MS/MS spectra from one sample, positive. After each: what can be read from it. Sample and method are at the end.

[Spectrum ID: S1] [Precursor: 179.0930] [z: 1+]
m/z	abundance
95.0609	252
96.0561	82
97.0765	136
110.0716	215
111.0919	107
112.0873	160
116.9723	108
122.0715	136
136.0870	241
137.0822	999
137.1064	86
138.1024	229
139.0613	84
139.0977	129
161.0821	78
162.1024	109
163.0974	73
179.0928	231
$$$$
Likely formula C8H10N4O ([M+H]+, ion C8H11N4O+). Confidence 0.83. Retention time: 7.5 min.
Annotated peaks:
- 95.0609: C5H7N2+
- 96.0561: C4H6N3+
- 97.0765: C5H9N2+
- 110.0716: C5H8N3+
- 111.0919: C6H11N2+
- 112.0873: C5H10N3+
- 122.0715: C6H8N3+
- 136.0870: C7H10N3+
- 137.0822: C6H9N4+
- 139.0613: C5H7N4O+
- 161.0821: C8H9N4+
- 179.0928: C8H11N4O+ precursor

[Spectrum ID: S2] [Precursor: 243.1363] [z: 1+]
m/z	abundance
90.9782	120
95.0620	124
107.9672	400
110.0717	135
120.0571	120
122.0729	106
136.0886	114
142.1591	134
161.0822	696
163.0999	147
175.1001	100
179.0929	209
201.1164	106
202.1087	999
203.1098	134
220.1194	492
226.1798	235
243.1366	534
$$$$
Ion formula C12H15N6+; adduct and structure open. This ion alone may not settle the call. Retention time: 7.5 min.

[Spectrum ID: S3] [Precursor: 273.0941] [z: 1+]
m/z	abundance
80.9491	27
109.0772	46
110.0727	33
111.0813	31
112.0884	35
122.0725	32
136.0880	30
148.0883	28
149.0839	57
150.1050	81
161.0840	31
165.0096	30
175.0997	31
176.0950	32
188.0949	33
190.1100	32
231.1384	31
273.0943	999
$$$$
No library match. Formula: undetermined. By mass alone: 111.0813 C7H11O+. Retention time: 7.5 min.

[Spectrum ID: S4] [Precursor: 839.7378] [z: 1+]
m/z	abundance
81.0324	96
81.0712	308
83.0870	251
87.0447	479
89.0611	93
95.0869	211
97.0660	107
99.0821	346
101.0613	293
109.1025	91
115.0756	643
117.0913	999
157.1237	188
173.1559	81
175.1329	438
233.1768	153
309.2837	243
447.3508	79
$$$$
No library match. Formula: undetermined. By mass alone: 117.0913 C6H13O2+, 115.0756 C6H11O2+, 87.0447 C4H7O2+. Retention time: 7.5 min.

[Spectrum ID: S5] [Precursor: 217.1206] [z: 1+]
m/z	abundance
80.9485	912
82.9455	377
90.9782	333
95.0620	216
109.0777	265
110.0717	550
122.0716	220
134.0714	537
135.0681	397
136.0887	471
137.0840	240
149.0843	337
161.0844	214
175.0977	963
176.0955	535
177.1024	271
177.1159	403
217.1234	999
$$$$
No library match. Formula: undetermined. By mass alone: 134.0714 C7H8N3+, 122.0716 C6H8N3+. Retention time: 7.5 min.

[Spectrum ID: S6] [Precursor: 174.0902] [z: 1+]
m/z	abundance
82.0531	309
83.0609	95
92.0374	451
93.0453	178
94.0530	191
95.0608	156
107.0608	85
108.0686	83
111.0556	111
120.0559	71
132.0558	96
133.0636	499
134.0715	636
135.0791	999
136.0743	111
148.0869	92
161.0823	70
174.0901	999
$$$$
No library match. Formula: undetermined. By mass alone: 134.0715 C7H8N3+, 132.0558 C7H6N3+, 120.0559 C6H6N3+, 107.0608 C6H7N2+. Retention time: 7.5 min.

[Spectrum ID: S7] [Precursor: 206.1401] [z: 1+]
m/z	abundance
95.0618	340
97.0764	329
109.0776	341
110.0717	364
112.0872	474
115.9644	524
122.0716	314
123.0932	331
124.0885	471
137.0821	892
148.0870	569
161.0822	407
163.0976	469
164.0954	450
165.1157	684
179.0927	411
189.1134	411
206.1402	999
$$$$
Best ion formula, uncertain: C10H16N5+. Retention time: 7.6 min.

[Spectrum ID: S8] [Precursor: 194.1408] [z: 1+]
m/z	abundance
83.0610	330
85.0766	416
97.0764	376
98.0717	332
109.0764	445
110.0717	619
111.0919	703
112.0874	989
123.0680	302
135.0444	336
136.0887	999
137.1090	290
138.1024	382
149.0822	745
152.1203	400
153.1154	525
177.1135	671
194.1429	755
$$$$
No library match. Formula: undetermined. Neutral losses: C2H7N to 149.0822. By mass alone: 138.1024 C7H12N3+, 111.0919 C6H11N2+, 109.0764 C6H9N2+, 97.0764 C5H9N2+, 85.0766 C4H9N2+, 83.0610 C4H7N2+. Retention time: 7.6 min.

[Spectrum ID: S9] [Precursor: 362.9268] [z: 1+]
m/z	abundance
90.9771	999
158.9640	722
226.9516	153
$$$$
Probably not a sample metabolite as such: salt cluster ion, C5H5O10Na6+. Confidence 0.94. Retention time: 7.6 min.

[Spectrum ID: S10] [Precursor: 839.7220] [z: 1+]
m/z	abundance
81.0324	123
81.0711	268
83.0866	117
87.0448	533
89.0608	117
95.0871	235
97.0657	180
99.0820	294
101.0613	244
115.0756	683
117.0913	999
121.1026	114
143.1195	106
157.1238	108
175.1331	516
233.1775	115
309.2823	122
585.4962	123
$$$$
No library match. Formula: undetermined. By mass alone: 117.0913 C6H13O2+, 115.0756 C6H11O2+, 97.0657 C6H9O+, 87.0448 C4H7O2+. Retention time: 7.6 min.

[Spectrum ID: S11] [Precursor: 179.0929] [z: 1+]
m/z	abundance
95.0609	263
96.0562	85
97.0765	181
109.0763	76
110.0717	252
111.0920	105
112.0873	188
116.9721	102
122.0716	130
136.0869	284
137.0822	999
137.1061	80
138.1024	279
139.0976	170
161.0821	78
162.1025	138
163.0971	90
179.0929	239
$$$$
Likely formula C8H10N4O ([M+H]+, ion C8H11N4O+). Confidence 0.83. Retention time: 7.6 min.
Annotated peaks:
- 95.0609: C5H7N2+
- 96.0562: C4H6N3+
- 97.0765: C5H9N2+
- 109.0763: C6H9N2+
- 110.0717: C5H8N3+
- 111.0920: C6H11N2+
- 112.0873: C5H10N3+
- 122.0716: C6H8N3+
- 136.0869: C7H10N3+
- 137.0822: C6H9N4+
- 161.0821: C8H9N4+
- 179.0929: C8H11N4O+ precursor

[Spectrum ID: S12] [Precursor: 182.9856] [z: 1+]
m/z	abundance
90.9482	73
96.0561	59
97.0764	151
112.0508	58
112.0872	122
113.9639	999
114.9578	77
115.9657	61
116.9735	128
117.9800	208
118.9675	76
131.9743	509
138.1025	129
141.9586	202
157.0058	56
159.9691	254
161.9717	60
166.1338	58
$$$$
Reads as inorganic or metal-containing ion. Confidence 0.80. Retention time: 7.7 min.

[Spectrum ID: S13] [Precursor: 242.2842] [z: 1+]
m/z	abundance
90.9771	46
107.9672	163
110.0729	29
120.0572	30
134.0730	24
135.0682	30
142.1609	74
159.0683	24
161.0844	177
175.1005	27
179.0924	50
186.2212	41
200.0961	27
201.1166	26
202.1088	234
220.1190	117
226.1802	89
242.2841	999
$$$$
Best ion formula, uncertain: C16H36N+. Retention time: 7.7 min.

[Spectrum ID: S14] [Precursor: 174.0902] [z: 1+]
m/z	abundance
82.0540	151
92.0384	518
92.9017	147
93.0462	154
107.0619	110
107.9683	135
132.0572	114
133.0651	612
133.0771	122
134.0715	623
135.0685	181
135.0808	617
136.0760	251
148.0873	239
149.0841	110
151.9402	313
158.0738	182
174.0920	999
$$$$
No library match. Formula: undetermined. By mass alone: 136.0760 C8H10NO+, 135.0808 C9H11O+, 134.0715 C7H8N3+. Retention time: 7.7 min.

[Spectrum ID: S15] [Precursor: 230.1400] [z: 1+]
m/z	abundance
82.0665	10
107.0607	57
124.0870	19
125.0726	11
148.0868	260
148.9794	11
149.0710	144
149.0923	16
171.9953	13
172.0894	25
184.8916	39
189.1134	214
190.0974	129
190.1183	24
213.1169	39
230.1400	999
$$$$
Ion formula C12H16N5+; adduct and structure open. Class: Diazines. A better scan would help confirm this. Confidence 0.91. Retention time: 7.8 min.
Annotated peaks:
- 107.0607: C6H7N2+
- 124.0870: C6H10N3+
- 148.0868: C8H10N3+
- 189.1134: C10H13N4+
- 230.1400: C12H16N5+ precursor

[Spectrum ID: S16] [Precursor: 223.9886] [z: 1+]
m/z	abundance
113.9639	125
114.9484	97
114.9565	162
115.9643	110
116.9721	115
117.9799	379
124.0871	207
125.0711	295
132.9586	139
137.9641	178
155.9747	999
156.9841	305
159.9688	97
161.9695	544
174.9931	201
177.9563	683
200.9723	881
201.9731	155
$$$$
Reads as inorganic or metal-containing ion. Confidence 0.80. Retention time: 7.8 min.

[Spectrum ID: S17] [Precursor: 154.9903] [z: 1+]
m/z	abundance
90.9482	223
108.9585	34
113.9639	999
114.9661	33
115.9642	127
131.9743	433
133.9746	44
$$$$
Reads as inorganic or metal-containing ion. Confidence 0.80. Retention time: 7.8 min.

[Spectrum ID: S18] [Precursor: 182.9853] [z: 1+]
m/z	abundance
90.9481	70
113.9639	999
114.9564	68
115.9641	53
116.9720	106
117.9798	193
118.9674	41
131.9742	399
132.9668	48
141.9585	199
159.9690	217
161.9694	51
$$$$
Reads as inorganic or metal-containing ion. Confidence 0.80. Retention time: 7.8 min.

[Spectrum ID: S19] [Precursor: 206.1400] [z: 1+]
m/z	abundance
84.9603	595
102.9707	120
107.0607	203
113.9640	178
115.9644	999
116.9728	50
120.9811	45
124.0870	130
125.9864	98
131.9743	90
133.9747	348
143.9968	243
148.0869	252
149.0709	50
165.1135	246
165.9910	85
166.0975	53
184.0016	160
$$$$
Ion formula C10H16N5+; adduct and structure open. This ion alone may not settle the call. Much of the strong signal is not assigned to this ion. Retention time: 7.8 min.

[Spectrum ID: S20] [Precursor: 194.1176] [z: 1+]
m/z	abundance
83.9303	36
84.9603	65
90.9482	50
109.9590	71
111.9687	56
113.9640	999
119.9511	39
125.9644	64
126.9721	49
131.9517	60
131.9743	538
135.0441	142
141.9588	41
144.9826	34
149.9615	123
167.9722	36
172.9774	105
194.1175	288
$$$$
Best ion formula, uncertain: C11H16NO2+. Much of the strong signal is not assigned to this ion. Retention time: 7.9 min.

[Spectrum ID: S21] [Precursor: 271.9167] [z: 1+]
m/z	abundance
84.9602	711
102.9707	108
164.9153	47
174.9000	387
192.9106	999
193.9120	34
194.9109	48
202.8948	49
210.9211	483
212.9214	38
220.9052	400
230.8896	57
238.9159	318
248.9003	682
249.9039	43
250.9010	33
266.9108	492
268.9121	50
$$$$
Reads as inorganic or metal-containing ion. Confidence 0.80. Retention time: 7.9 min.

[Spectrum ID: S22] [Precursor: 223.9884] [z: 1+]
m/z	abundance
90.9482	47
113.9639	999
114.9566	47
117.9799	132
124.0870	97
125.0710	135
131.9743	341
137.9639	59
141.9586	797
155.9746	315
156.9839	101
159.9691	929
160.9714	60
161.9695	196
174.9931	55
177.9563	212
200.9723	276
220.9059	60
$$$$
Reads as inorganic or metal-containing ion. Confidence 0.80. Retention time: 7.9 min.

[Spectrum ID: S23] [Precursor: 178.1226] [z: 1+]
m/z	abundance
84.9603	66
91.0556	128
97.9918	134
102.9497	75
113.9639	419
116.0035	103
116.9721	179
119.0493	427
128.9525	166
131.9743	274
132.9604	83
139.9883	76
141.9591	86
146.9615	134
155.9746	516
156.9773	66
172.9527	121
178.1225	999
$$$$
Best ion formula, uncertain: C11H16NO+. Much of the strong signal is not assigned to this ion. Retention time: 7.9 min.

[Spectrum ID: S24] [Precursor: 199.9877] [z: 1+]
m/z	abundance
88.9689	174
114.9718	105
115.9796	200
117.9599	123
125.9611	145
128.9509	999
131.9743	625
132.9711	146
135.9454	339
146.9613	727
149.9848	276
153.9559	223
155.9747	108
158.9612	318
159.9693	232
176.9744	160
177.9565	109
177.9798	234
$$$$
Reads as inorganic or metal-containing ion. Confidence 0.80. Retention time: 7.9 min.

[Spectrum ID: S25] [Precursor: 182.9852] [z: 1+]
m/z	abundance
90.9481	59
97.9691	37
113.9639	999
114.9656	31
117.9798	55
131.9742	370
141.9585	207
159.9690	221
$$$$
Reads as inorganic or metal-containing ion. Confidence 0.80. Retention time: 7.9 min.

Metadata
Source given for the study: environmental samples
Instrument: Q Exactive
Preparation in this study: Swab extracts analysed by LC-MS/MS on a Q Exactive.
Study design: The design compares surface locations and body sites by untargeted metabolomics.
Material: car surface swab
Area: driver
Title: MS Human habitat Group 3
